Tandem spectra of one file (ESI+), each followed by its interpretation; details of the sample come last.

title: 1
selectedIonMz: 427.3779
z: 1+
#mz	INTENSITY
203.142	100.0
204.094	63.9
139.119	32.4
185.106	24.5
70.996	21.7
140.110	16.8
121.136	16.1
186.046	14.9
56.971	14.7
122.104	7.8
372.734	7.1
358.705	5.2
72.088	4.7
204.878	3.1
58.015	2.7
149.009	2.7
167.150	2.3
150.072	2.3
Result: Composition C26H51O4+; not identified further. This scan alone may not settle the call. RT = 3330 s

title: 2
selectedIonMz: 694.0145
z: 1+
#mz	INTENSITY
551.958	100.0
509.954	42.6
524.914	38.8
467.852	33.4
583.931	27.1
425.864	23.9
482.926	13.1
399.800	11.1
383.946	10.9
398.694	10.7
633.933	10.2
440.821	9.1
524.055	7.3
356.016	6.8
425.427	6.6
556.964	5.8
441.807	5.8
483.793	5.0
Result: Reads as inorganic or metal-containing ion. (p = 0.65). RT = 3330 s

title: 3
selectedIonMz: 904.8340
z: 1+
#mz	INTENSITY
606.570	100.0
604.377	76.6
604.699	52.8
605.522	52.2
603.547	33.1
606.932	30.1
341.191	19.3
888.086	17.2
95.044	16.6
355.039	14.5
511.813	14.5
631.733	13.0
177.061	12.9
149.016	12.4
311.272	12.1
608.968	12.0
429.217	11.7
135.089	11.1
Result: Tentative composition C57H110NO6+. RT = 3331 s

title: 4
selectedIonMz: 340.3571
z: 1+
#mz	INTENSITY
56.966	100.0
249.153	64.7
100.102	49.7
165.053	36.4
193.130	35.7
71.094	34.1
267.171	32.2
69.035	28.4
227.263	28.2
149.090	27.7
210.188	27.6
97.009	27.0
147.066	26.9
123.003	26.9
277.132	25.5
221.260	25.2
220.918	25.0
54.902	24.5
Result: No formula scored well. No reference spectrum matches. RT = 3331 s

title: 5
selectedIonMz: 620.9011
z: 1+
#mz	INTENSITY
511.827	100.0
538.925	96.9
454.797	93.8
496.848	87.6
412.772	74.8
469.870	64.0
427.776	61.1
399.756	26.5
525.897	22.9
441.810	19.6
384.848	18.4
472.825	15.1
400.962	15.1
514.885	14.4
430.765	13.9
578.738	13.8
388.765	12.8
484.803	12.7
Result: Reads as inorganic or metal-containing ion. (p = 0.65). RT = 3332 s

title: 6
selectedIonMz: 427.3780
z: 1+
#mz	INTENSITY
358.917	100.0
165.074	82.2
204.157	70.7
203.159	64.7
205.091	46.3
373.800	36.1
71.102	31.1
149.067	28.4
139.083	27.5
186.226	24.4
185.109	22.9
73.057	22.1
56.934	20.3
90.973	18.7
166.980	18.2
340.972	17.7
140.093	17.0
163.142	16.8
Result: Composition C26H51O4+; not identified further. This scan alone may not settle the call. Some main peaks are unassigned, so the spectrum may be mixed. RT = 3332 s

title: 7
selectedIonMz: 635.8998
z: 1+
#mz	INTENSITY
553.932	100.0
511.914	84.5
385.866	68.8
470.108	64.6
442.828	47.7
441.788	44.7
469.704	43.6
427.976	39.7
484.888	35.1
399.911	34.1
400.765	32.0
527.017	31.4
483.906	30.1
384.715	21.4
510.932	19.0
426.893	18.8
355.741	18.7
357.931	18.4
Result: Reads as inorganic or metal-containing ion. (p = 0.65). RT = 3332 s

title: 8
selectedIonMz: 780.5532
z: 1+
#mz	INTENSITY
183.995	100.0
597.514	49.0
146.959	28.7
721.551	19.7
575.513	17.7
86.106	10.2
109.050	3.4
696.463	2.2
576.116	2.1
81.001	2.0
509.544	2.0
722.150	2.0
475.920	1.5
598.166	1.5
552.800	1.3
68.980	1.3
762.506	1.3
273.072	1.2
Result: Fragment formulas: 721.551 C43H78O6P+, 575.513 C34H72O4P+. Tentatively the lipid PC 36:5 (C44H78NO8P, [M+H]+). (p = 0.64). RT = 3332 s

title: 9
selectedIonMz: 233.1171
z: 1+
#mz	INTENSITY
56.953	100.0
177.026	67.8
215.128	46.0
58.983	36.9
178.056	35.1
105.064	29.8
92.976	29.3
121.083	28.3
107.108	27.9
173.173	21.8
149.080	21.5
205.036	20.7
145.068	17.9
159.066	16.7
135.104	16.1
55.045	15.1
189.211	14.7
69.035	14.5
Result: No formula scored well. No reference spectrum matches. RT = 3332 s

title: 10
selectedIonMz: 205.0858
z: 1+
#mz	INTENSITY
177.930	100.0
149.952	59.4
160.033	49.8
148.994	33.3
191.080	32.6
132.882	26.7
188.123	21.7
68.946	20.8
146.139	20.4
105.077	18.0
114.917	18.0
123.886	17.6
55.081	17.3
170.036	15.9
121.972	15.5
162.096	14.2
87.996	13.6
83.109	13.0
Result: No formula scored well. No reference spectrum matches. RT = 3332 s

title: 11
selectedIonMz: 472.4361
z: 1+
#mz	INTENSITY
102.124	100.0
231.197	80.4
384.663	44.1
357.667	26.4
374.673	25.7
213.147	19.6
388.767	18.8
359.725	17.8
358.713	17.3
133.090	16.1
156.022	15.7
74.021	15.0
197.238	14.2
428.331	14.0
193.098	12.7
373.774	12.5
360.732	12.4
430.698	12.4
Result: Tentative composition C28H58NO4+. Some main peaks are unassigned, so the spectrum may be mixed. RT = 3333 s

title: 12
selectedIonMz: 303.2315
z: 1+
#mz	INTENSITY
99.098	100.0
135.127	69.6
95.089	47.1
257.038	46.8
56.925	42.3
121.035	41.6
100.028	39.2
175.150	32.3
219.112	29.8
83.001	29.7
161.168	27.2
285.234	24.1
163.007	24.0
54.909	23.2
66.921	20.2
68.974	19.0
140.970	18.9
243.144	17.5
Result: Tentative composition C20H31O2+. Some main peaks are unassigned, so the spectrum may be mixed. RT = 3333 s

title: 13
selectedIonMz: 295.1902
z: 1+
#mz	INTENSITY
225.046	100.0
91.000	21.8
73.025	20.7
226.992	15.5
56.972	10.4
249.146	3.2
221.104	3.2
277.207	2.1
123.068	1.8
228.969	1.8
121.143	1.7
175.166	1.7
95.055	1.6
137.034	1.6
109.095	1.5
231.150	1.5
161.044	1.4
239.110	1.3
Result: Reads as siloxane background ion. This scan alone may not settle the call. (p = 0.93). RT = 3333 s

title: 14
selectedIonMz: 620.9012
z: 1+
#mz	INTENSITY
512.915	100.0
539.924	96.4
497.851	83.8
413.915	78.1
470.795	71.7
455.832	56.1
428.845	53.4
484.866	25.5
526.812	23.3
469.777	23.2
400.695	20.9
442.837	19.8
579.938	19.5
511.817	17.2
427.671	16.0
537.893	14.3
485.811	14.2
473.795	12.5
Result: Reads as inorganic or metal-containing ion. (p = 0.65). RT = 3333 s

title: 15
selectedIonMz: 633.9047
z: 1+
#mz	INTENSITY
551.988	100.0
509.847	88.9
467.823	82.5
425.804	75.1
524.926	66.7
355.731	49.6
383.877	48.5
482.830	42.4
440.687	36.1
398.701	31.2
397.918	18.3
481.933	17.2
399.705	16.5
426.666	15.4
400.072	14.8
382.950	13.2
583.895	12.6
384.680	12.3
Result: Reads as inorganic or metal-containing ion. (p = 0.65). RT = 3333 s

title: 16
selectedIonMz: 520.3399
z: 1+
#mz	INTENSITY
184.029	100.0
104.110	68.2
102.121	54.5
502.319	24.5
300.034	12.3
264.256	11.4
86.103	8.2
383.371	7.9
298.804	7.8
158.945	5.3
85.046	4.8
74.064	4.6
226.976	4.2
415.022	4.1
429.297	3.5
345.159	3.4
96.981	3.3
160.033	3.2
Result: Tentative composition C26H51NO7P+. Some main peaks are unassigned, so the spectrum may be mixed. RT = 3333 s

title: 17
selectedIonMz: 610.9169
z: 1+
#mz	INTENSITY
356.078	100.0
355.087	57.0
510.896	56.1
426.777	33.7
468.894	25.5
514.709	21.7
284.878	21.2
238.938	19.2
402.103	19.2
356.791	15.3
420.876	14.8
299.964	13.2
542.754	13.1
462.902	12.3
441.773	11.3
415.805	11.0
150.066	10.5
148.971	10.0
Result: Reads as inorganic or metal-containing ion. (p = 0.65). RT = 3333 s

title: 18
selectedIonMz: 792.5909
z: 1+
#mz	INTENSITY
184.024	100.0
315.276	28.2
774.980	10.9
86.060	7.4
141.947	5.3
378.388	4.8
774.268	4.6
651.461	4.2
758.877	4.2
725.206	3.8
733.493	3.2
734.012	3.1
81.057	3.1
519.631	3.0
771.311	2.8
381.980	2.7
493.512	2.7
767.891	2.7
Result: Tentative composition C46H83NO7P+. RT = 3334 s

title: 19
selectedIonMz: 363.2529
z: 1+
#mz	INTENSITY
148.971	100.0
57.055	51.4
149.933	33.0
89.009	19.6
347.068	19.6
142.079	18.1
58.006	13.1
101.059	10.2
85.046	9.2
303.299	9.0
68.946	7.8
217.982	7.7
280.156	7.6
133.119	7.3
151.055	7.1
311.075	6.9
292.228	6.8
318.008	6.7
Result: Tentative composition C22H35O4+. Some main peaks are unassigned, so the spectrum may be mixed. RT = 3334 s

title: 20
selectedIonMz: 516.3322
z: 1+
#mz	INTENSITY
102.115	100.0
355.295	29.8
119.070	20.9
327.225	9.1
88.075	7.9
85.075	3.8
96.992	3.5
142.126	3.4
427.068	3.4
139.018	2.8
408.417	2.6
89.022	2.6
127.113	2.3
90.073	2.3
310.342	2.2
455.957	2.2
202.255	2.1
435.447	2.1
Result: No formula scored well. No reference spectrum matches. RT = 3334 s

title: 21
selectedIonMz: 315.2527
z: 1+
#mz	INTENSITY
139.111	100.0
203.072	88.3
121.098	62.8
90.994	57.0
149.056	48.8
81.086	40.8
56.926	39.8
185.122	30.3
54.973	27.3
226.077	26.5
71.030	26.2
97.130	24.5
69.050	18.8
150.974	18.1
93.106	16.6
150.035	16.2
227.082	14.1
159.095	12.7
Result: [M+H]+ of C18H34O4; best candidate, uncertain: Dibutyl sebacate, CCCCOC(=O)CCCCCCCCC(=O)OCCCC. Some main peaks are unassigned, so the spectrum may be mixed. RT = 3334 s

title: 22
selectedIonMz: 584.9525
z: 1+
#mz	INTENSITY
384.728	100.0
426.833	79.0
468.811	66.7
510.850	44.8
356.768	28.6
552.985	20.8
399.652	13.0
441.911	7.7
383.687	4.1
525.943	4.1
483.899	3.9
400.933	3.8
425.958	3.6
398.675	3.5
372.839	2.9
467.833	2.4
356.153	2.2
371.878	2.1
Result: Reads as inorganic or metal-containing ion. (p = 0.65). RT = 3334 s

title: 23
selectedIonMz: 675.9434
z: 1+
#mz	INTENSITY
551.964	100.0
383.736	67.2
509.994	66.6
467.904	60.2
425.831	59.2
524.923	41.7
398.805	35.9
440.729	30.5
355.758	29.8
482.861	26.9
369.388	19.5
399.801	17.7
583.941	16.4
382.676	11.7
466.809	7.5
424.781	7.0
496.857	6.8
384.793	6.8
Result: Reads as inorganic or metal-containing ion. (p = 0.65). RT = 3334 s

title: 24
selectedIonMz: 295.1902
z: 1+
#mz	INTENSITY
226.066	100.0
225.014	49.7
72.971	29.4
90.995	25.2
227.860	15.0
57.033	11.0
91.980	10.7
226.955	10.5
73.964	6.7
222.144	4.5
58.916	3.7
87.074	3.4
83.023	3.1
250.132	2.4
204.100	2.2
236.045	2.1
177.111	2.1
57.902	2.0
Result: Reads as siloxane background ion. This scan alone may not settle the call. (p = 0.93). RT = 3334 s

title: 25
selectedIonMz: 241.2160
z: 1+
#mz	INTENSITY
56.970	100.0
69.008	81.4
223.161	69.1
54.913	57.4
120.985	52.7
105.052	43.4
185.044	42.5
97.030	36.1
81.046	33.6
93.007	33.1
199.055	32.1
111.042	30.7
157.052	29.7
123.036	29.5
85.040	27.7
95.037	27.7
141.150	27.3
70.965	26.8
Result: No formula scored well. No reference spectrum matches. RT = 3334 s

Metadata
Source: Homo sapiens
MS platform: Orbitrap Eclipse
Material: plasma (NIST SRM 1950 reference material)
Method: MS/MS in quadrupole linear ion trap
Dataset: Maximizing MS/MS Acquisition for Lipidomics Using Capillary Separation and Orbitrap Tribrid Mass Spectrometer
Keywords: lipidomics, nanoLC, tribrid instrument
Repository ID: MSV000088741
